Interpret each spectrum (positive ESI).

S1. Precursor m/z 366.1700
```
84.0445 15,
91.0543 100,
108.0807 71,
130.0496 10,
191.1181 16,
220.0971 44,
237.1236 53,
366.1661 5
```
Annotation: Low-mass fragments fit 130.0496 C5H8NO3+, 108.0807 C7H10N+, 91.0543 C7H7+, 84.0445 C4H6NO+. Formula candidates: C14H28N3O6S+ (score 0.32, explains 89%). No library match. Observed at 1.6 min.

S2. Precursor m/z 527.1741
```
127.0363 2 C4H8NaO3+,
134.1187 1,
171.0269 2 C5H8NaO5+,
185.0426 2 C6H10NaO5+,
232.0707 17 C11H13NaO4+•,
233.0805 5 C13H13O4+,
283.1348 1,
317.0846 34 C11H18NaO9+,
527.1738 100 C22H32NaO13+ precursor
```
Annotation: [M+Na]+ of C22H32O13; a weak lead is COc1cc(C=CCO)cc(OC)c1OC1OC(CO)C(O)C(O)C1OC1OCC(O)(CO)C1O or something close to it. Likely class: Organooxygen compounds. (p = 0.51). Observed at 1.8 min.
Chance of each structure for C22H32O13 [M+Na]+: COc1cc(C=CCO)cc(OC)c1OC1OC(CO)C(O)C(O)C1OC1OCC(O)(CO)C1O 19% | Tinosinen, COc1cc(C=CCO)cc(OC)c1OC1OC(CO)C(O)C(OC2OCC(O)(CO)C2O)C1O 16% | COc1cc(C=CCO)cc(OC)c1OC1OC(CO)C(O)C(OC2OCC(O)(OC)C2O)C1O 4% | none of these 61%

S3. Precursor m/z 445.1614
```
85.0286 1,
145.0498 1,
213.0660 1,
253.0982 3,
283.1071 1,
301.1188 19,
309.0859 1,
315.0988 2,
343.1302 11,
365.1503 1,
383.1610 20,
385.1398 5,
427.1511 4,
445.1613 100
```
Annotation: Reads as metal adduct ion. (p = 0.72). Observed at 2.0 min.

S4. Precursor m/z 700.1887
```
106.0289 10 C6H4NO+,
124.0394 13 C6H6NO2+,
250.0714 6 C12H12NO5+,
268.0824 10 C12H14NO6+,
271.0591 4 C15H11O5+,
283.0600 34 C16H11O5+,
295.0604 5 C17H11O5+,
309.0756 7 C18H13O5+,
313.0703 100 C17H13O6+,
323.0893 4,
337.0703 31 C19H13O6+,
361.0702 5 C21H13O6+,
367.0807 14 C20H15O7+,
379.0819 12 C21H15O7+,
397.0938 13 C24H15NO5+•,
415.1028 12 C21H19O9+,
433.1133 15 C21H21O10+
```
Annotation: Ion C33H34NO16+, likely [M+H]+ of C33H33NO16; structure open. (p = 0.83). Observed at 2.4 min.

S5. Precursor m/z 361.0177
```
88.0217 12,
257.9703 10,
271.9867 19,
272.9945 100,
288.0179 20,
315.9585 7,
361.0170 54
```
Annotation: Formula candidates: C14H15Cl2N2O3S+ (score 0.17, explains 80%). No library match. Observed at 2.7 min.

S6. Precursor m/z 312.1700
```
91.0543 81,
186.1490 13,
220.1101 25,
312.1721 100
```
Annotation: Low-mass fragments fit 91.0543 C7H7+. Formula candidates: C14H28NNaO3P+ (score 0.11, explains 91%). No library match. Observed at 2.9 min.

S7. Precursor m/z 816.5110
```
85.0284 6 C4H5O2+,
107.0856 6 C8H11+,
109.1012 9 C8H13+,
121.1012 6,
127.1120 13 C8H15O+,
135.1167 14 C10H15+,
147.1168 3,
161.1329 12 C12H17+,
175.1481 7 C13H19+,
179.1430 54 C12H19O+,
189.1645 11 C14H21+,
199.1487 10 C15H19+,
217.1592 3,
287.2362 3,
305.2470 100 C20H33O2+,
421.3457 16 C30H45O+,
439.3577 42 C30H47O2+,
457.3680 60 C30H49O3+,
475.3783 12 C30H51O4+
```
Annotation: Ion C42H74NO14+, likely [M+NH4]+ of C42H70O14; structure open. Likely class: Steroids and steroid derivatives. (p = 0.94). Observed at 3.3 min.
Chance of each structure for C42H70O14 [M+NH4]+: CC(CCC(OC1OC(CO)C(O)C(O)C1OC1OC(CO)C(O)C(O)C1O)C(C)(C)O)C1CCC2(C)C3CC=C4C(CCC(O)C4(C)C)C3(C)C(=O)CC12C 10% | CC(CCC(OC1OC(COC2OC(CO)C(O)C(O)C2O)C(O)C(O)C1O)C(C)(C)O)C1CCC2(C)C3CC=C4C(CCC(O)C4(C)C)C3(C)C(=O)CC12C 5% | CC(CCC(=O)C(C)(C)O)C1CCC2(C)C3CC=C4C(CCC(OC5OC(COC6OC(CO)C(O)C(O)C6O)C(O)C(O)C5O)C4(C)C)C3(C)C(O)CC12C 4% | none of these 81%

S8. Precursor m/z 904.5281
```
85.0285 7 C4H5O2+,
105.0180 7 C3H5O4+,
109.1015 8 C8H13+,
121.1013 11,
127.0390 10 C6H7O3+,
133.1010 8 C10H13+,
173.1328 8 C13H17+,
175.1490 7 C13H19+,
187.1489 7 C14H19+,
189.1637 21 C14H21+,
201.1648 6,
203.1790 12 C15H23+,
215.1794 6 C16H23+,
231.0495 6 C9H11O7+,
405.3501 11 C30H45+,
423.3621 100 C30H47O+,
441.3729 13 C30H49O2+,
811.8737 7
```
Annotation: Ion formula probably C45H78NO17+. (p = 0.71). Observed at 3.4 min.

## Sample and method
Source: Cucumis melo
Acquired on: Q Exactive
Material: root, start section
Time: 5 days
Treatment: Pseudomonas 1606 plus Bacillus FZB42
Dataset: bacterized roots
MassIVE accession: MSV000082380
